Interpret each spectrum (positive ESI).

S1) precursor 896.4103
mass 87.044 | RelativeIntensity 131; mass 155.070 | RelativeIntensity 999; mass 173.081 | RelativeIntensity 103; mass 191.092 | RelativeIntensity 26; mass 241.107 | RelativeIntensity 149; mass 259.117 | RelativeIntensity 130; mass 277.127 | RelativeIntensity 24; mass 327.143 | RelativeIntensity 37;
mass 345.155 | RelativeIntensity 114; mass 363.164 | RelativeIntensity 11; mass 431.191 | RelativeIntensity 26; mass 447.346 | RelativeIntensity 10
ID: Likely CC(O)CC(=O)OC(C)CC(=O)OC(C)CC(=O)OC(C)CC(=O)OC(C)CC(=O)OC(C)CC(=O)OC(C)CC(=O)OC(C)CC(=O)OC(C)CC(=O)OC(C)CC(=O)O (C40H62O21, [M+NH4]+). Retention 632 s.
Assigned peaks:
m/z 345.155 C16H25O8+
m/z 259.117 C12H19O6+
m/z 241.107 C12H17O5+
m/z 173.081 C8H13O4+
m/z 155.070 C8H11O3+
m/z 87.044 C4H7O2+
Candidates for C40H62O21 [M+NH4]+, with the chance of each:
0.72 CC(O)CC(=O)OC(C)CC(=O)OC(C)CC(=O)OC(C)CC(=O)OC(C)CC(=O)OC(C)CC(=O)OC(C)CC(=O)OC(C)CC(=O)OC(C)CC(=O)OC(C)CC(=O)O
0.28 none of these

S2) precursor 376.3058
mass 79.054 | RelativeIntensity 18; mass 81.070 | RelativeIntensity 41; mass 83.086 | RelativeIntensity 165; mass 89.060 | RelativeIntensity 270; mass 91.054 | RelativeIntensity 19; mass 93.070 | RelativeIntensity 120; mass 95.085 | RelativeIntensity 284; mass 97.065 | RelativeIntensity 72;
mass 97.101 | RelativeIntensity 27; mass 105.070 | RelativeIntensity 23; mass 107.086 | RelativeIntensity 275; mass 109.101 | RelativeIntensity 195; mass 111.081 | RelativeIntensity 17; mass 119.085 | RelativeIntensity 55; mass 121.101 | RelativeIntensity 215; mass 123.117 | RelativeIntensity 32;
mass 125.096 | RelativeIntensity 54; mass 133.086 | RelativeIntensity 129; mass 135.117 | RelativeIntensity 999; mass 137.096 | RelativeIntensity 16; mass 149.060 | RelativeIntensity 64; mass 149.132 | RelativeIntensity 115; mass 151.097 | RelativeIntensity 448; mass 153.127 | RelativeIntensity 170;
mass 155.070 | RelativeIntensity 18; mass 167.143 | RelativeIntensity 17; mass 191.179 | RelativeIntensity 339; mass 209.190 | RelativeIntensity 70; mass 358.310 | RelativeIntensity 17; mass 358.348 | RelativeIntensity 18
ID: Likely formula C20H38O5 ([M+NH4]+, ion C20H42NO5+). Retention 635 s.
Assigned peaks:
m/z 191.179 C14H23+
m/z 153.127 C10H17O+
m/z 151.097 C6H15O4+
m/z 149.132 C11H17+
m/z 149.060 C9H9O2+
m/z 135.117 C10H15+
m/z 125.096 C8H13O+
m/z 121.101 C9H13+
m/z 119.085 C9H11+
m/z 109.101 C8H13+
m/z 107.086 C8H11+
m/z 97.065 C6H9O+
m/z 95.085 C7H11+
m/z 93.070 C7H9+
m/z 83.086 C6H11+
m/z 81.070 C6H9+

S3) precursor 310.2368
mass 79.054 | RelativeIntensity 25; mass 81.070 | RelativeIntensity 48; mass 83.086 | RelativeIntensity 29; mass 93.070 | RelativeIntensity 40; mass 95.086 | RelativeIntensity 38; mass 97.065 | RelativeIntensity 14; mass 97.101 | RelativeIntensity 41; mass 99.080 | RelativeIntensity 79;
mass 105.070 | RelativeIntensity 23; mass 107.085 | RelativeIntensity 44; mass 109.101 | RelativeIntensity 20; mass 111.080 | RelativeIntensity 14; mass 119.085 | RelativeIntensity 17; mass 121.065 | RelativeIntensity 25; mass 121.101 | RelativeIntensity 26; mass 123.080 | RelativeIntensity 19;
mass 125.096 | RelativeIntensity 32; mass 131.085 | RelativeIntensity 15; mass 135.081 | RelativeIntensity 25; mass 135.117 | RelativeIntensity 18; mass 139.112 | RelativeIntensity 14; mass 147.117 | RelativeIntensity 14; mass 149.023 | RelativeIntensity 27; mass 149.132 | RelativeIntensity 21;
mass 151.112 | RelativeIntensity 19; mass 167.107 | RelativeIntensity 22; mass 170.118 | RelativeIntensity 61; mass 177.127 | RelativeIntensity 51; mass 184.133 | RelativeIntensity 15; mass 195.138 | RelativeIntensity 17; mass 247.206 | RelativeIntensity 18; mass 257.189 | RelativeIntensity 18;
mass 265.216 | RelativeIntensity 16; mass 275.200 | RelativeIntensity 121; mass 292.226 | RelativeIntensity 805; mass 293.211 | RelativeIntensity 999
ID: Tentative composition C18H32NO3+. A better scan would help confirm this. Retention 637 s.
Assigned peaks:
m/z 293.211 C18H29O3+ (NH3 lost)
m/z 292.226 C18H30NO2+ (H2O lost)
m/z 275.200 C18H27O2+ (H2O + NH3 lost)
m/z 177.127 C12H17O+
m/z 170.118 C9H16NO2+
m/z 107.085 C8H11+
m/z 99.080 C6H11O+
m/z 97.101 C7H13+
m/z 93.070 C7H9+
m/z 81.070 C6H9+

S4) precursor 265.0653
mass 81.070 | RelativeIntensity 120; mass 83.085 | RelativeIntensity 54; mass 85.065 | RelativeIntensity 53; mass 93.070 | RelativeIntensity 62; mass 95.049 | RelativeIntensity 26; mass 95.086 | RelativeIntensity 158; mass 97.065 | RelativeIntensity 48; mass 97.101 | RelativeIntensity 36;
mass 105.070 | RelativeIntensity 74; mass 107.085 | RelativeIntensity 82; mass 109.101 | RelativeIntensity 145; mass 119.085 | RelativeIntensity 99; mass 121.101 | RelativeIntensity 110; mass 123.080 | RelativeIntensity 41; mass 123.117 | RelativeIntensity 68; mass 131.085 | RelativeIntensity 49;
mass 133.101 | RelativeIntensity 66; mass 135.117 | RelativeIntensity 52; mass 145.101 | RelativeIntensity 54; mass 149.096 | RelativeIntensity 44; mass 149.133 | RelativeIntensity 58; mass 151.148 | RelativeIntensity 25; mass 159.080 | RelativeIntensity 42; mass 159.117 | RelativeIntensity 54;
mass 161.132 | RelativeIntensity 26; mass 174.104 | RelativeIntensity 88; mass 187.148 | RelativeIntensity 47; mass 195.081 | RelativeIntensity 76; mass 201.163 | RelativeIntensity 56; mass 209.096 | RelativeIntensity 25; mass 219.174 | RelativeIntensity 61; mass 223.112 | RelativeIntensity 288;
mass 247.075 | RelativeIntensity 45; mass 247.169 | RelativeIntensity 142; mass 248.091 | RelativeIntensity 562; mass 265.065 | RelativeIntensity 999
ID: Tentative composition C15H14NaOS+. Another ion of the same compound would help confirm this. Retention 639 s.

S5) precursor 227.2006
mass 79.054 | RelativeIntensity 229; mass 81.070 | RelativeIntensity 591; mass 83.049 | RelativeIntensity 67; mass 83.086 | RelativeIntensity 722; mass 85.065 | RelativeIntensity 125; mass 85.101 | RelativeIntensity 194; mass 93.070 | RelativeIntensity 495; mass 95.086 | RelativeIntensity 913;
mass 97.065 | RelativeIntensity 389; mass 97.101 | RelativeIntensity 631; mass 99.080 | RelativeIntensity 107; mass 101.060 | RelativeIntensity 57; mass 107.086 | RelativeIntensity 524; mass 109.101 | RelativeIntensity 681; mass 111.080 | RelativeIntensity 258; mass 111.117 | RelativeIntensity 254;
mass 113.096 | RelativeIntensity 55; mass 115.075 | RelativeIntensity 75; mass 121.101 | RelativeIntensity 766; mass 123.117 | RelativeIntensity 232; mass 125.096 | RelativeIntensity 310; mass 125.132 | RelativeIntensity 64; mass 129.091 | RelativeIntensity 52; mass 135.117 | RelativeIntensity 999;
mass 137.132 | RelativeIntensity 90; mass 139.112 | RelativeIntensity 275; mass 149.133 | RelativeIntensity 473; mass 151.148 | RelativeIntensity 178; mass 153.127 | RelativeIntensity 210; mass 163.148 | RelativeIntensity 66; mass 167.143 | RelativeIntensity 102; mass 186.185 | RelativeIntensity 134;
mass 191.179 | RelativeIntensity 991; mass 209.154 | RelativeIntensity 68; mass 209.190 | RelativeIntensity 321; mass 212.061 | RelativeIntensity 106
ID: Likely formula C14H26O2 ([M+H]+, ion C14H27O2+). Retention 642 s.
Assigned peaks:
m/z 209.190 C14H25O+ (H2O lost)
m/z 191.179 C14H23+ (2 H2O lost)
m/z 167.143 C11H19O+ (C3H8O lost)
m/z 163.148 C12H19+ (C2H8O2 lost)
m/z 153.127 C10H17O+ (C4H10O lost)
m/z 151.148 C11H19+ (C3H8O2 lost)
m/z 149.133 C11H17+ (C3H10O2 lost)
m/z 139.112 C9H15O+ (C5H12O lost)
m/z 137.132 C10H17+ (C4H10O2 lost)
m/z 129.091 C7H13O2+ (C7H14 lost)
m/z 125.132 C9H17+
m/z 125.096 C8H13O+
m/z 123.117 C9H15+
m/z 121.101 C9H13+
m/z 115.075 C6H11O2+
m/z 113.096 C7H13O+
m/z 111.117 C8H15+
m/z 111.080 C7H11O+
m/z 109.101 C8H13+
m/z 107.086 C8H11+
m/z 101.060 C5H9O2+
m/z 99.080 C6H11O+
m/z 97.101 C7H13+
m/z 97.065 C6H9O+
m/z 95.086 C7H11+
m/z 93.070 C7H9+
m/z 85.101 C6H13+
m/z 85.065 C5H9O+
m/z 83.086 C6H11+
m/z 83.049 C5H7O+
m/z 81.070 C6H9+
m/z 79.054 C6H7+
Candidates, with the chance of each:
0.25 delta-Tetradecalactone, CCCCCCCCCC1CCCC(=O)O1 as [M+H]+
0.07 gamma-Tetradecalactone, CCCCCCCCCCC1CCC(=O)O1 as [M+H]+
0.06 hydroxytetradecanoate, CCCCCCCCCCCC(O)CC(=O)O as [M+H-H2O]+
0.62 none of these

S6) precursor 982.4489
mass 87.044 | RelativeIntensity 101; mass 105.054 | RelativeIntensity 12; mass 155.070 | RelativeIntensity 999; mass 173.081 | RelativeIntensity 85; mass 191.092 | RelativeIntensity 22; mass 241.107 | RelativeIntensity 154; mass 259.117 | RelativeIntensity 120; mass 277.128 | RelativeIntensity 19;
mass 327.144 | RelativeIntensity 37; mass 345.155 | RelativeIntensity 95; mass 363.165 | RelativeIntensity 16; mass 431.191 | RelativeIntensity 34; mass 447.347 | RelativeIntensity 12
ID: Likely formula C44H68O23 ([M+NH4]+, ion C44H72NO23+). Retention 642 s.
Assigned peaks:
m/z 345.155 C16H25O8+
m/z 259.117 C12H19O6+
m/z 241.107 C12H17O5+
m/z 173.081 C8H13O4+
m/z 155.070 C8H11O3+
m/z 87.044 C4H7O2+
Candidates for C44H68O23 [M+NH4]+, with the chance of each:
0.20 CC(O)CC(=O)OC(C)CC(=O)OC(C)CC(=O)OC(C)CC(=O)OC(C)CC(=O)OC(C)CC(=O)OC(C)CC(=O)OC(C)CC(=O)OC(C)CC(=O)OC(C)CC(=O)OC(C)CC(=O)O (in silico)
0.80 none of these

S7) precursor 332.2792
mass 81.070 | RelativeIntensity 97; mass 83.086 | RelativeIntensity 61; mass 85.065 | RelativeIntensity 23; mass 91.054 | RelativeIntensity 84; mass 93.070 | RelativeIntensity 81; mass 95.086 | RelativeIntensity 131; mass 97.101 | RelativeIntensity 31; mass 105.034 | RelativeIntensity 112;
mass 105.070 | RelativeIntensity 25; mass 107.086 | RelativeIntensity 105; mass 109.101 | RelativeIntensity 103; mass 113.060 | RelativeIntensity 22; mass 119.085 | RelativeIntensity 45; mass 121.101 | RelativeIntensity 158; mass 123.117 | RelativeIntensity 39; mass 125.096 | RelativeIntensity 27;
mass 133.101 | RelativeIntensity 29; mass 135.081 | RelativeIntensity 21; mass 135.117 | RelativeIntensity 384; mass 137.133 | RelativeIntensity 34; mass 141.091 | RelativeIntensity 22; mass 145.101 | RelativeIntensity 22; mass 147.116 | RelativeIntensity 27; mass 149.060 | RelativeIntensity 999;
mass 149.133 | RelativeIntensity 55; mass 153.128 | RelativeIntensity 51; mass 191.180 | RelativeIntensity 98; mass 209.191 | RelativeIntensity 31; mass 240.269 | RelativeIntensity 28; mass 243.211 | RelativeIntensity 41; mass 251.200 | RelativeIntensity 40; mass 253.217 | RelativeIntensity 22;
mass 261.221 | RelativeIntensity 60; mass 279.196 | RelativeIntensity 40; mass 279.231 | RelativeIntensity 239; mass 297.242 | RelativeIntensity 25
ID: Tentative composition C18H38NO4+. Retention 643 s.
Assigned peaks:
m/z 279.231 C18H31O2+ (2 H2O + NH3 lost)
m/z 261.221 C18H29O+ (H9NO3 lost)
m/z 251.200 C16H27O2+ (C2H11NO2 lost)
m/z 243.211 C18H27+ (H11NO4 lost)
m/z 153.128 C10H17O+
m/z 149.133 C11H17+
m/z 135.117 C10H15+
m/z 121.101 C9H13+
m/z 119.085 C9H11+
m/z 109.101 C8H13+
m/z 107.086 C8H11+
m/z 105.034 C7H5O+
m/z 95.086 C7H11+
m/z 93.070 C7H9+
m/z 91.054 C7H7+
m/z 83.086 C6H11+
m/z 81.070 C6H9+

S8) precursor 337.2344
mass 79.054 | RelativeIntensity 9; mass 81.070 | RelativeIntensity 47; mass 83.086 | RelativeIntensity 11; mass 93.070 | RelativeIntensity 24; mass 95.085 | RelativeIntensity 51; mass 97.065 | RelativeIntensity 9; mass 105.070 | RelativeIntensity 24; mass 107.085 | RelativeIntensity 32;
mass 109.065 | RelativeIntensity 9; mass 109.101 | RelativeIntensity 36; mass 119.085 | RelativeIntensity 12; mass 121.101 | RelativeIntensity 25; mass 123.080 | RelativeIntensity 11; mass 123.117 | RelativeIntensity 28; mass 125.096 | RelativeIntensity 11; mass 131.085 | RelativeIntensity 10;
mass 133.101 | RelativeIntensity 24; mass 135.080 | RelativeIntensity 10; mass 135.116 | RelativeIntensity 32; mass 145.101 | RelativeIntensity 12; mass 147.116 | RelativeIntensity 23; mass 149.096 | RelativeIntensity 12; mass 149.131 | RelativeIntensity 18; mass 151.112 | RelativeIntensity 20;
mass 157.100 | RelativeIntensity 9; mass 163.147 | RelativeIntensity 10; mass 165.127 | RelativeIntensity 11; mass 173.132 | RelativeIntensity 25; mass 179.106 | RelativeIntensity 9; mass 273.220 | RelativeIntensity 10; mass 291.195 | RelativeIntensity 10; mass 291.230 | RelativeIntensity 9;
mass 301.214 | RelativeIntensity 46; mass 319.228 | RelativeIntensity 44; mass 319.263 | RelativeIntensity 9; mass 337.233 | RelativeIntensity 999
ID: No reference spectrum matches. Formula candidates: C18H34NaO4+ (89% of fragment height). Precursor loses 2 H2O to 301.214, CH2O2 to 291.230. Fragments with one fitting formula: 163.147 C12H19+, 135.116 C10H15+, 133.101 C10H13+, 131.085 C10H11+, 123.117 C9H15+, 121.101 C9H13+, 119.085 C9H11+, 109.101 C8H13+, 107.085 C8H11+, 105.070 C8H9+, 95.085 C7H11+, 93.070 C7H9+, 83.086 C6H11+, 81.070 C6H9+, 79.054 C6H7+. Retention 647 s.

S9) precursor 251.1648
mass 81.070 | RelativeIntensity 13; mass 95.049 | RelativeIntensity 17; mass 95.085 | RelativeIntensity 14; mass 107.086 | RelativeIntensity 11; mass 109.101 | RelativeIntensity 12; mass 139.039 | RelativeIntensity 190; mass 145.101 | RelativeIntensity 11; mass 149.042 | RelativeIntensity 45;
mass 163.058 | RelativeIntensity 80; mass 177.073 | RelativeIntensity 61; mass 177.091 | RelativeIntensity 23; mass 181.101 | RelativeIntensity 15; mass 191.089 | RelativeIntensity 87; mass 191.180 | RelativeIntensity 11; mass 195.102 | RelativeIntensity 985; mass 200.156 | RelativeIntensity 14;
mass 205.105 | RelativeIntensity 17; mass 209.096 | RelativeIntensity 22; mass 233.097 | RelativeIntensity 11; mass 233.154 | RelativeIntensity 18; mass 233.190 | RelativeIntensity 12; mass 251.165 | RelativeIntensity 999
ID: Tentatively 3,5-Di-Tert-Butyl-4-Hydroxybenzoic Acid, CC(C)(C)c1cc(C(=O)O)cc(C(C)(C)C)c1O (C15H22O3, [M+H]+). Likely class: Benzene and substituted derivatives. Retention 650 s.
Assigned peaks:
m/z 251.165 precursor
m/z 195.102 C11H15O3+ (C4H8 lost)
m/z 139.039 C7H7O3+
Candidates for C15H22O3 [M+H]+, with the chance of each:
0.56 3,5-Di-Tert-Butyl-4-Hydroxybenzoic Acid, CC(C)(C)c1cc(C(=O)O)cc(C(C)(C)C)c1O
0.44 none of these

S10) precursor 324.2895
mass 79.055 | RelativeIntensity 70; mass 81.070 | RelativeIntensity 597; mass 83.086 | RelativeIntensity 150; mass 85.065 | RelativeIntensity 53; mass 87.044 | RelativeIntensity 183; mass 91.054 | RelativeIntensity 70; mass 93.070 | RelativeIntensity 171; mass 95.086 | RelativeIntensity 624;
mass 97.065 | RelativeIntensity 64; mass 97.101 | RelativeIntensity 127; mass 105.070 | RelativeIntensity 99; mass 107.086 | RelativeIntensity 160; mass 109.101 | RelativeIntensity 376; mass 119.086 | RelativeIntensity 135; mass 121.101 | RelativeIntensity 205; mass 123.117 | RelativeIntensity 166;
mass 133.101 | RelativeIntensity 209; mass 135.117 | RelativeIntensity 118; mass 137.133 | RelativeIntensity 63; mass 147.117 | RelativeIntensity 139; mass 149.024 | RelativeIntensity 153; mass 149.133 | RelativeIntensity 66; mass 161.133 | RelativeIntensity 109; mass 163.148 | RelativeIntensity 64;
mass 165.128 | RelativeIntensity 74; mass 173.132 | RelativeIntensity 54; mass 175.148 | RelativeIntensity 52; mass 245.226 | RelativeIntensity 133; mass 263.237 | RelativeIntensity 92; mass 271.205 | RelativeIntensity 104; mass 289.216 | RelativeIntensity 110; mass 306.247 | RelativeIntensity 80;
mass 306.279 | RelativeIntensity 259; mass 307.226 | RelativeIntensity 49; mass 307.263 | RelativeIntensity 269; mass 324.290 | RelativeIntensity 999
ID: Likely formula C20H37NO2 ([M+H]+, ion C20H38NO2+). Retention 651 s.
Assigned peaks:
m/z 324.290 precursor
m/z 307.263 C20H35O2+ (NH3 lost)
m/z 306.279 C20H36NO+ (H2O lost)
m/z 263.237 C18H31O+ (C2H7NO lost)
m/z 245.226 C18H29+ (C2H9NO2 lost)
m/z 175.148 C13H19+
m/z 173.132 C13H17+
m/z 165.128 C11H17O+
m/z 163.148 C12H19+
m/z 161.133 C12H17+
m/z 149.133 C11H17+
m/z 147.117 C11H15+
m/z 137.133 C10H17+
m/z 135.117 C10H15+
m/z 133.101 C10H13+
m/z 123.117 C9H15+
m/z 121.101 C9H13+
m/z 119.086 C9H11+
m/z 109.101 C8H13+
m/z 107.086 C8H11+
m/z 105.070 C8H9+
m/z 97.101 C7H13+
m/z 97.065 C6H9O+
m/z 95.086 C7H11+
m/z 93.070 C7H9+
m/z 91.054 C7H7+
m/z 87.044 C4H7O2+
m/z 85.065 C5H9O+
m/z 83.086 C6H11+
m/z 81.070 C6H9+
m/z 79.055 C6H7+

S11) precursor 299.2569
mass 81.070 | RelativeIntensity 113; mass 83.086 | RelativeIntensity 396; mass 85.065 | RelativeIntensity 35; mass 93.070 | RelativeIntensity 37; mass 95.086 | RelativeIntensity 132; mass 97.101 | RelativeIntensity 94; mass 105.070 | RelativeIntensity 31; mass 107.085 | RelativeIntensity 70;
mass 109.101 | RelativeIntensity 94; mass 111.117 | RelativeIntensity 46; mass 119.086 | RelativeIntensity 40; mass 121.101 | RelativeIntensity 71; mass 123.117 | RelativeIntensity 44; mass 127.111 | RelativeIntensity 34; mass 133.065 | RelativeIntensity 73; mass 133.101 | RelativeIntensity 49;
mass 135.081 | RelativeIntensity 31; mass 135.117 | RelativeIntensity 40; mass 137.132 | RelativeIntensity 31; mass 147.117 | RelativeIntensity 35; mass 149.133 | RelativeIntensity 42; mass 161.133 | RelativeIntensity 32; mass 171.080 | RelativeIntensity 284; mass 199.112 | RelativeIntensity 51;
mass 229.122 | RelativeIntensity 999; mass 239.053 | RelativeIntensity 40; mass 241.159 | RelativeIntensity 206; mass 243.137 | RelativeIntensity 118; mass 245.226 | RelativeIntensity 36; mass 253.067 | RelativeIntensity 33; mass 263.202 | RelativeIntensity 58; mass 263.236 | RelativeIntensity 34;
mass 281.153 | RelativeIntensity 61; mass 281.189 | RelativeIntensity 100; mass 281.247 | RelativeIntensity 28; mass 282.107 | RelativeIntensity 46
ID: Likely formula C18H34O3 ([M+H]+, ion C18H35O3+). Some main peaks are unassigned, so the spectrum may be mixed. Retention 655 s.

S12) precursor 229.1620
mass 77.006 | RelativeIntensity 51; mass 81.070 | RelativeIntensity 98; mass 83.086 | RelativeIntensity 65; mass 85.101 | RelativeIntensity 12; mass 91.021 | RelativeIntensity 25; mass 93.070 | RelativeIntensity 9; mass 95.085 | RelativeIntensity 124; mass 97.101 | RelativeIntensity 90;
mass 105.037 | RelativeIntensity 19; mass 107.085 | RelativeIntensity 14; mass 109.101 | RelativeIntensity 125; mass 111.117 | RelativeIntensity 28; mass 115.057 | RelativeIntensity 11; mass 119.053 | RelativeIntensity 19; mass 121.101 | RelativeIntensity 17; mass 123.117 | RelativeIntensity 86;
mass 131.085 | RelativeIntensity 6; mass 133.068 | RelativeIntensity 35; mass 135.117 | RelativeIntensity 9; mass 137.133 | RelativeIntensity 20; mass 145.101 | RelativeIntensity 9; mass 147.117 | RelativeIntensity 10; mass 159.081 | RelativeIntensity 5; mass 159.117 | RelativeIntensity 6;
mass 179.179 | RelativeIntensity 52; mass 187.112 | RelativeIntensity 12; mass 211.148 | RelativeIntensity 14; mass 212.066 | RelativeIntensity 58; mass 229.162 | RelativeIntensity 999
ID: Likely formula C13H24OS ([M+H]+, ion C13H25OS+). Retention 657 s.
Assigned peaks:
m/z 229.162 precursor
m/z 179.179 C13H23+ (H2OS lost)
m/z 147.117 C11H15+ (C2H10OS lost)
m/z 137.133 C10H17+ (C3H8OS lost)
m/z 135.117 C10H15+ (C3H10OS lost)
m/z 133.068 C6H13OS+ (C7H12 lost)
m/z 123.117 C9H15+
m/z 121.101 C9H13+
m/z 119.053 C5H11OS+
m/z 115.057 C6H11S+
m/z 111.117 C8H15+
m/z 109.101 C8H13+
m/z 107.085 C8H11+
m/z 105.037 C4H9OS+
m/z 97.101 C7H13+
m/z 95.085 C7H11+
m/z 93.070 C7H9+
m/z 91.021 C3H7OS+
m/z 85.101 C6H13+
m/z 83.086 C6H11+
m/z 81.070 C6H9+
m/z 77.006 C2H5OS+

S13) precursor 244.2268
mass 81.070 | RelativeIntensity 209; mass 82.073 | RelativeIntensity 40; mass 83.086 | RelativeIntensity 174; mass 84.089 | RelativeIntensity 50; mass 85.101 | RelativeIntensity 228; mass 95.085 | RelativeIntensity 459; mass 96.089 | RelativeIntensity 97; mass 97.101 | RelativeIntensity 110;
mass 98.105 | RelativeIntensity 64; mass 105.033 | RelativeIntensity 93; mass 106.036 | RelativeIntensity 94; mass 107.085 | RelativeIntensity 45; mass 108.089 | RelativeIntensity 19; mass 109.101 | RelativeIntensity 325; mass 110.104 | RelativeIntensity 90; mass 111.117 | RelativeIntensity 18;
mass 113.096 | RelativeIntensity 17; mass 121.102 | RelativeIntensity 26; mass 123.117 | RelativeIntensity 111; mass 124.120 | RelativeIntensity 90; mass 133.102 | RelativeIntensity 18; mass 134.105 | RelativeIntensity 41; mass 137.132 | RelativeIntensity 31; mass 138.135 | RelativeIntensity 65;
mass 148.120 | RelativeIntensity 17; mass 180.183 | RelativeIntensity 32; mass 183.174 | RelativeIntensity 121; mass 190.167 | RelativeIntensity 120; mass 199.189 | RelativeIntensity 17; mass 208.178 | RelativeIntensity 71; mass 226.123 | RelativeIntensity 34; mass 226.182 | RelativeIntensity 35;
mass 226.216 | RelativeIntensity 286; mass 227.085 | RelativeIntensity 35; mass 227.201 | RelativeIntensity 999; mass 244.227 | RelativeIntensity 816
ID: [M+H]+ of C14H29NO2; a weak lead is N-(3-hydroxypropyl)undecanamide, CCCCCCCCCCC(=O)NCCCO or something close to it. Retention 659 s.
Assigned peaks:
m/z 244.227 precursor
m/z 227.201 C14H27O2+ (NH3 lost)
m/z 226.216 C14H28NO+ (H2O lost)
m/z 183.174 C12H23O+ (C2H7NO lost)
m/z 123.117 C9H15+
m/z 109.101 C8H13+
m/z 107.085 C8H11+
m/z 97.101 C7H13+
m/z 95.085 C7H11+
m/z 85.101 C6H13+
m/z 83.086 C6H11+
m/z 81.070 C6H9+
Candidates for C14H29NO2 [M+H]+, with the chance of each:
0.30 N-lauroylethanolamine, CCCCCCCCCCCC(=O)NCCO
0.11 N-(3-hydroxypropyl)undecanamide, CCCCCCCCCCC(=O)NCCCO
0.05 2-aminoethyl dodecanoate, CCCCCCCCCCCC(=O)OCCN
0.54 none of these

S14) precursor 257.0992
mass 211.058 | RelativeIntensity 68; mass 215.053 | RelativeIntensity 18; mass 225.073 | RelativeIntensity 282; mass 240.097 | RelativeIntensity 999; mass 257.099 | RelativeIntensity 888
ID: Likely formula C16H16OS ([M+H]+, ion C16H17OS+). Retention 662 s.
Assigned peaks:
m/z 257.099 precursor
m/z 240.097 C16H16S+•
m/z 225.073 C15H13S+ (CH4O lost)
m/z 211.058 C14H11S+ (C2H6O lost)
Candidates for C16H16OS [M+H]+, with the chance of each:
0.04 3-ethyl-8-methyl-6H-benzo[c]thiochromene 5-oxide, CCc1ccc2c(c1)S(=O)Cc1cc(C)ccc1-2
0.03 2,9,9-trimethylthioxanthene 10-oxide, Cc1ccc2c(c1)C(C)(C)c1ccccc1S2=O
0.03 CCc1ccc2c(c1)S(=O)c1cc(CC)ccc1-2 (in silico)
0.90 none of these

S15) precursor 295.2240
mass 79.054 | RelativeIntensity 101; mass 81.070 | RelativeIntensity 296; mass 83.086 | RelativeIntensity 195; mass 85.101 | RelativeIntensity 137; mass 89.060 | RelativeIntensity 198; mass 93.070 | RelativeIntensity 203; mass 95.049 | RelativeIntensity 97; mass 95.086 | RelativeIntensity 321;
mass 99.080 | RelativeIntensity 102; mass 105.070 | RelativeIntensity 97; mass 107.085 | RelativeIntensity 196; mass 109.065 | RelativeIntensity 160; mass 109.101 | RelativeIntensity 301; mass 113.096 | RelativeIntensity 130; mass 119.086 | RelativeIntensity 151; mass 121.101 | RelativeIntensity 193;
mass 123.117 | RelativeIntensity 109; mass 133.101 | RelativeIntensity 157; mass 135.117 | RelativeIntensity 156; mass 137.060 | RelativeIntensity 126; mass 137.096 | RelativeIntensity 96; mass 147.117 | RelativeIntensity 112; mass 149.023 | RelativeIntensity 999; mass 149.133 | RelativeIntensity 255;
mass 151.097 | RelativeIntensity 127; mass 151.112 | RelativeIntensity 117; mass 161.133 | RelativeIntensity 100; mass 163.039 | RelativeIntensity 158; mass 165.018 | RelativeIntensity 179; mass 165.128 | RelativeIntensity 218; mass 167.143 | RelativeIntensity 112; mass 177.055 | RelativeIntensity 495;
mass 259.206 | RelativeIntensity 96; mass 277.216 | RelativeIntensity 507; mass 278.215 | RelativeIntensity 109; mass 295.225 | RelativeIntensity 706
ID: Tentative composition C18H31O3+. Retention 670 s.
Assigned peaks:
m/z 295.225 precursor
m/z 277.216 C18H29O2+ (H2O lost)
m/z 259.206 C18H27O+ (2 H2O lost)
m/z 167.143 C11H19O+
m/z 165.128 C11H17O+
m/z 161.133 C12H17+
m/z 151.112 C10H15O+
m/z 149.133 C11H17+
m/z 147.117 C11H15+
m/z 137.096 C9H13O+
m/z 137.060 C8H9O2+
m/z 135.117 C10H15+
m/z 133.101 C10H13+
m/z 123.117 C9H15+
m/z 121.101 C9H13+
m/z 119.086 C9H11+
m/z 113.096 C7H13O+
m/z 109.101 C8H13+
m/z 109.065 C7H9O+
m/z 107.085 C8H11+
m/z 105.070 C8H9+
m/z 99.080 C6H11O+
m/z 95.086 C7H11+
m/z 95.049 C6H7O+
m/z 93.070 C7H9+
m/z 85.101 C6H13+
m/z 83.086 C6H11+
m/z 81.070 C6H9+
m/z 79.054 C6H7+

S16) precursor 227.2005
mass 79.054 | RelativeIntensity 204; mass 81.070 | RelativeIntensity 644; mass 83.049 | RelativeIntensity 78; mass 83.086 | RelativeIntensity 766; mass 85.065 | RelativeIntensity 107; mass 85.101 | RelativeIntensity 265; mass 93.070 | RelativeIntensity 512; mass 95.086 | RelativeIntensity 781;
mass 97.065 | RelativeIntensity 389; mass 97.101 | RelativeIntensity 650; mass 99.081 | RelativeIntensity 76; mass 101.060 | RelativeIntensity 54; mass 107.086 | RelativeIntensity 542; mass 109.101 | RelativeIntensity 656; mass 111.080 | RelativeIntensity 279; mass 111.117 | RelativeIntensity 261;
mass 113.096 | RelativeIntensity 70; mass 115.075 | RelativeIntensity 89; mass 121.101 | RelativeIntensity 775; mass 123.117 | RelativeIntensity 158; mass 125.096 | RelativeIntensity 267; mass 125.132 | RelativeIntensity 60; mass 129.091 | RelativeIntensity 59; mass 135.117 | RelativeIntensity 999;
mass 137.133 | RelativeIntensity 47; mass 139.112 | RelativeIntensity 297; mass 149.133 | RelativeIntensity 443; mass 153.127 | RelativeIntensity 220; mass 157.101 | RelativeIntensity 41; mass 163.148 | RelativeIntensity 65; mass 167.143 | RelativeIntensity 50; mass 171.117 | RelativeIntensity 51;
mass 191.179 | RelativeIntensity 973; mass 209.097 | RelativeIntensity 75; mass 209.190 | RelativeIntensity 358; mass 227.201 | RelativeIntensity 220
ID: Likely formula C14H26O2 ([M+H]+, ion C14H27O2+). Retention 671 s.
Assigned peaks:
m/z 227.201 precursor
m/z 209.190 C14H25O+ (H2O lost)
m/z 191.179 C14H23+ (2 H2O lost)
m/z 167.143 C11H19O+ (C3H8O lost)
m/z 163.148 C12H19+ (C2H8O2 lost)
m/z 153.127 C10H17O+ (C4H10O lost)
m/z 149.133 C11H17+ (C3H10O2 lost)
m/z 139.112 C9H15O+ (C5H12O lost)
m/z 137.133 C10H17+ (C4H10O2 lost)
m/z 129.091 C7H13O2+ (C7H14 lost)
m/z 125.132 C9H17+
m/z 125.096 C8H13O+
m/z 123.117 C9H15+
m/z 121.101 C9H13+
m/z 115.075 C6H11O2+
m/z 113.096 C7H13O+
m/z 111.117 C8H15+
m/z 111.080 C7H11O+
m/z 109.101 C8H13+
m/z 107.086 C8H11+
m/z 101.060 C5H9O2+
m/z 99.081 C6H11O+
m/z 97.101 C7H13+
m/z 97.065 C6H9O+
m/z 95.086 C7H11+
m/z 93.070 C7H9+
m/z 85.101 C6H13+
m/z 85.065 C5H9O+
m/z 83.086 C6H11+
m/z 83.049 C5H7O+
m/z 81.070 C6H9+
m/z 79.054 C6H7+
Candidates, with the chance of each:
0.25 delta-Tetradecalactone, CCCCCCCCCC1CCCC(=O)O1 as [M+H]+
0.07 gamma-Tetradecalactone, CCCCCCCCCCC1CCC(=O)O1 as [M+H]+
0.06 hydroxytetradecanoate, CCCCCCCCCCCC(O)CC(=O)O as [M+H-H2O]+
0.62 none of these
